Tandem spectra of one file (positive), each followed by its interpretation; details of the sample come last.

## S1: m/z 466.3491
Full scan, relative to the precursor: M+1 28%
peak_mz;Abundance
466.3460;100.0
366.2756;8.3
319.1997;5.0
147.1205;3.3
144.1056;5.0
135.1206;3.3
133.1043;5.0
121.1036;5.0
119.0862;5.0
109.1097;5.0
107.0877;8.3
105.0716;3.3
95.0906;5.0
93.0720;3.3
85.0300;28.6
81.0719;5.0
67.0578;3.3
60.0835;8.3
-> Low-mass fragments fit 121.1036 C9H13+, 107.0877 C8H11+, 105.0716 C8H9+, 93.0720 C7H9+, 85.0300 C4H5O2+, 81.0719 C6H9+. It comes off at 165 s.

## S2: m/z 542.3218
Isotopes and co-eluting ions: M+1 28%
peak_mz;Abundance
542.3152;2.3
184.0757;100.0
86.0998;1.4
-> A weak lead: LPC 20:5 or its isomer PC O-20:5, C28H48NO7P, [M+H]+. Another ion of the same compound would help confirm this. It comes off at 165 s.

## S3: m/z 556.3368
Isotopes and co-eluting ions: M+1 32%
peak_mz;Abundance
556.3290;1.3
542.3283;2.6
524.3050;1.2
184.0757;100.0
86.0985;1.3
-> A weak lead: LPC 21:5, C29H50NO7P, [M+H]+. A better scan would help confirm this. It comes off at 165 s.

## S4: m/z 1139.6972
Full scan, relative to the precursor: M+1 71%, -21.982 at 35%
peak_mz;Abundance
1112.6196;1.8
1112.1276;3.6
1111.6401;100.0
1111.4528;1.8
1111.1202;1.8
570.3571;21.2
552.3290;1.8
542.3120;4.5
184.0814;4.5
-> The ion is C60H105N2O14P2+. Another ion of the same compound would help confirm this. It comes off at 165 s.

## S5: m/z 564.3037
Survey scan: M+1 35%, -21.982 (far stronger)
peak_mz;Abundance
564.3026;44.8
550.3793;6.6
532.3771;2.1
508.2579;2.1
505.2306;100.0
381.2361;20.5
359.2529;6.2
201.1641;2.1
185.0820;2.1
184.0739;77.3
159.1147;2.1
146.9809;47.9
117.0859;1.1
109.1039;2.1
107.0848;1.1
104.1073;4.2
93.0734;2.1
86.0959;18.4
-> The ion is C28H48NNaO7P+. It comes off at 165 s.

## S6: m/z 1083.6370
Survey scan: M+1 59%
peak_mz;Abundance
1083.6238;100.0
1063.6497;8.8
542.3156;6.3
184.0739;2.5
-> The ion is C56H97N2O14P2+. Another ion of the same compound would help confirm this. It comes off at 166 s.

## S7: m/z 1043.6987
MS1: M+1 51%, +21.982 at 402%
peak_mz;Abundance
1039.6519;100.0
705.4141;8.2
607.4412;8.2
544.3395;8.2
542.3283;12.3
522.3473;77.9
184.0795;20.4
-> The ion is C52H105N2O14P2+. Another ion of the same compound would help confirm this. It comes off at 167 s.

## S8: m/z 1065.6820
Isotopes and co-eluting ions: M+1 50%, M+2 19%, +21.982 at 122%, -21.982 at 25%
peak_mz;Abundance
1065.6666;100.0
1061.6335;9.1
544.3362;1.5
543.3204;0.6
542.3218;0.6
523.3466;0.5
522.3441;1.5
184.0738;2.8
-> The ion is C52H104N2NaO14P2+. Another ion of the same compound would help confirm this. It comes off at 167 s.

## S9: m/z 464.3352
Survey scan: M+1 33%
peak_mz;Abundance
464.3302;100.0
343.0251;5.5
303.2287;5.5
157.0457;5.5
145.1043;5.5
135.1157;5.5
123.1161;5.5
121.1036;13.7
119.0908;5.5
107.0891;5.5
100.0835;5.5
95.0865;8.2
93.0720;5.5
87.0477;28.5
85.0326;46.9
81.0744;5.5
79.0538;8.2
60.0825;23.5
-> Low-mass fragments fit 121.1036 C9H13+, 95.0865 C7H11+, 93.0720 C7H9+, 60.0825 C3H10N+. It comes off at 167 s.

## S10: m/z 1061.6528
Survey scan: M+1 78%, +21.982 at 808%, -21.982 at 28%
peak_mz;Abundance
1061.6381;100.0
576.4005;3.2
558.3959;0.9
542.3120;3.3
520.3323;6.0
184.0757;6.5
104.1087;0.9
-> The ion is C52H100N2NaO14P2+. Another ion of the same compound would help confirm this. It comes off at 167 s.

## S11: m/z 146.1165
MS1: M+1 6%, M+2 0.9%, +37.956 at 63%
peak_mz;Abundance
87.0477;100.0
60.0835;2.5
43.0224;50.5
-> The ion is C7H16NO2+. Some main peaks are unassigned, so the spectrum may be mixed. It comes off at 168 s.

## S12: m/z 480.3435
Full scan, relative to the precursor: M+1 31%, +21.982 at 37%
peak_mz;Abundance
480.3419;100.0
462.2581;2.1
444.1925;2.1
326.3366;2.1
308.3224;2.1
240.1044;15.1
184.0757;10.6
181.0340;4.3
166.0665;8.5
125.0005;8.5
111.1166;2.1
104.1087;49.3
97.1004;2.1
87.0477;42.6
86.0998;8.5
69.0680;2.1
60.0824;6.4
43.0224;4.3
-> Low-mass fragments fit 104.1087 C5H14NO+, 60.0824 C3H10N+. Often a marker: 104.1087 (choline); isomers are possible. It comes off at 168 s.

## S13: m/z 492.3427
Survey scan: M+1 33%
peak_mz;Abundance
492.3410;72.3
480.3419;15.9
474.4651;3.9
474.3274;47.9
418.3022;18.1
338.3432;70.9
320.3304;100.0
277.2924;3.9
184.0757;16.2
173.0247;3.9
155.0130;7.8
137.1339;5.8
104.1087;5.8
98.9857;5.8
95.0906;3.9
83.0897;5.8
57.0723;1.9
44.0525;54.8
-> Low-mass fragments fit 137.1339 C10H17+, 104.1087 C5H14NO+. It comes off at 168 s.

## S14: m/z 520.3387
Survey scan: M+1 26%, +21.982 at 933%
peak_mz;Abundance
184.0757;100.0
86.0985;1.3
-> Likely the lipid LPC 18:2 (C26H50NO7P, [M+H]+). It comes off at 168 s.

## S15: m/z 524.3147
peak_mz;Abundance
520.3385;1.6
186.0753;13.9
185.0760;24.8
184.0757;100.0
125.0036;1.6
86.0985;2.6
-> Tentative composition C28H47NO6P+. It comes off at 168 s.

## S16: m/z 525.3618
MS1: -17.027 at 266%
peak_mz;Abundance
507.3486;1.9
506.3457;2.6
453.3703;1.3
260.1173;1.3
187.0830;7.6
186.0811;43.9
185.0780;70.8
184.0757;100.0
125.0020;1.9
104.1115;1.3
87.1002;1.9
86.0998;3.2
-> Candidate ion formulas, none certain: C27H49N4O6+ (82% of fragment height). It comes off at 168 s.

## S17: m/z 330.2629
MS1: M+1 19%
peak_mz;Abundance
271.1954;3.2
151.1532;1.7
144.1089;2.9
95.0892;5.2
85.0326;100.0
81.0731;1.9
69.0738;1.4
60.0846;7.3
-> Tentative composition C18H36NO4+. This spectrum alone may not be enough to confirm it. Some main peaks are unassigned, so the spectrum may be mixed. It comes off at 168 s.

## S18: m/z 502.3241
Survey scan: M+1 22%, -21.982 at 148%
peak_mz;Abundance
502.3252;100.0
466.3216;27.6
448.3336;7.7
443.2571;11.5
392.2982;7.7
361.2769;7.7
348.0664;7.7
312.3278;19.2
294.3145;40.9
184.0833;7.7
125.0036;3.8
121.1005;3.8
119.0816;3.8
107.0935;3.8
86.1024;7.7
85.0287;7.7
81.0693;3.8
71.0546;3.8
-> Precursor loses C3H9N to 443.2571. Low-mass fragments fit 119.0816 C4H11N2O2+. It comes off at 168 s.

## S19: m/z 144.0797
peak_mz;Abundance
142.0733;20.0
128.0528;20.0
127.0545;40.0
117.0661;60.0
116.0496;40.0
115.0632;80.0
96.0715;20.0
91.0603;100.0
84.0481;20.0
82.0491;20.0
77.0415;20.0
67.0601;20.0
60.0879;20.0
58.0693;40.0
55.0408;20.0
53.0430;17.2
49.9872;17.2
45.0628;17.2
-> Precursor loses NH3 to 127.0545, C2H4 to 116.0496. It comes off at 169 s.

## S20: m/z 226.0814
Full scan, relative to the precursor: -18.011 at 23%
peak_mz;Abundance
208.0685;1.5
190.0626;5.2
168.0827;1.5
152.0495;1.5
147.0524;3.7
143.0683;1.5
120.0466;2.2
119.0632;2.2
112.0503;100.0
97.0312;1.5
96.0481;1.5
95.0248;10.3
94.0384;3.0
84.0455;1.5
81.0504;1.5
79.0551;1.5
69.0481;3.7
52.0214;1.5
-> Tentative composition C9H12N3O4+. This spectrum alone may not be enough to confirm it. It comes off at 169 s.
Peak assignments: m/z 95.0248 C4H3N2O+ loss of C5H9NO3; m/z 112.0503 C4H6N3O+ loss of C5H6O3; m/z 190.0626 C9H8N3O2+ loss of 2 H2O
Chance of each structure for C9H11N3O4 [M+H]+: 0.30 Ancitabine, N=c1ccn2c(n1)OC1C(O)C(CO)OC12; 0.05 3'-deoxy-3',4'-didehydro-cytidine, Nc1ccn(C2OC(CO)=CC2O)c(=O)n1; 0.05 N=c1ccn2c(n1)OCC1C(O)C(O)OC12; 0.05 N=c1ccn2c(n1)OC1C(CO)C(O)OC12; 0.55 other

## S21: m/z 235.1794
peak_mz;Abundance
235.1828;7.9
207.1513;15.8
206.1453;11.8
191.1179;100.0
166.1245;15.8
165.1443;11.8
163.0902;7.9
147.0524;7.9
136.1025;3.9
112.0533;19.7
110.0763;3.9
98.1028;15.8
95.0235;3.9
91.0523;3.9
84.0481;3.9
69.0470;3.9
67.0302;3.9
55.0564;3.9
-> Candidate ion formulas, none certain: C14H23N2O+ (33% of fragment height). Precursor loses C2H4 to 207.1513. It comes off at 169 s.

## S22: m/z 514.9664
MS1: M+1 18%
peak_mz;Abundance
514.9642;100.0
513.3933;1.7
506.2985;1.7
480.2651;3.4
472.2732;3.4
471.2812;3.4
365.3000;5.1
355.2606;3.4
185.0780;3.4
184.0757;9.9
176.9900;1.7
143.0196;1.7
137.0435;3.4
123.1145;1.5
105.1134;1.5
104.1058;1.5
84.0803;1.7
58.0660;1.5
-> Low-mass fragments fit 105.1134 C3H13N4+, 84.0803 C5H10N+, 58.0660 C3H8N+. Often a marker: 84.0803 (lysine or pipecolate immonium); isomers are possible. It comes off at 169 s.

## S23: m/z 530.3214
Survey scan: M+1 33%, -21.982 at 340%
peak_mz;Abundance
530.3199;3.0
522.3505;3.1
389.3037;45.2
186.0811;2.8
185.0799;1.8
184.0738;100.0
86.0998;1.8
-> The ion is C27H49NO7P+. A better scan would help confirm this. It comes off at 169 s.
Peak assignments: m/z 184.0738 C5H15NO4P+

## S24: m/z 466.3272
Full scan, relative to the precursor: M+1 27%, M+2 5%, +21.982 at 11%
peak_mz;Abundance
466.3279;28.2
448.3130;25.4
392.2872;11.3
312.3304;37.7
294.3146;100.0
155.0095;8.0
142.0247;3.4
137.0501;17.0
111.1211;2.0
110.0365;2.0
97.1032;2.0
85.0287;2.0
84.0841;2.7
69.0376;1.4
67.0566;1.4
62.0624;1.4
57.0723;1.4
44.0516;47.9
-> Tentative composition C23H49NO6P+. A better scan would help confirm this. It comes off at 170 s.

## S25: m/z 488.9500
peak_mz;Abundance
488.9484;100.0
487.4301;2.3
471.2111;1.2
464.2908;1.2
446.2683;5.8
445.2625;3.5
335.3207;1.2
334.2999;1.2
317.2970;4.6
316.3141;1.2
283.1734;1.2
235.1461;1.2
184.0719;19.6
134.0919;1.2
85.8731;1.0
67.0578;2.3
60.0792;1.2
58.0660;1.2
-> Low-mass fragments fit 58.0660 C3H8N+. It comes off at 170 s.

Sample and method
Organism or sample type: Haliotis discus hannai
Instrument: ABI Sciex 5600 TripleTOF
Sample metadata: treatment: 31 °C acute heat for 3 hours; acclimation: 30 °C for 62 days; method: positive ion mode, HILIC; material: hepatopancreas; heat exposure: group H exposure to 31°C for 3hours; chromatography: HILIC; Acquity UPLC BEH Amide (100 x 2.1mm, 1.7µm)
Study: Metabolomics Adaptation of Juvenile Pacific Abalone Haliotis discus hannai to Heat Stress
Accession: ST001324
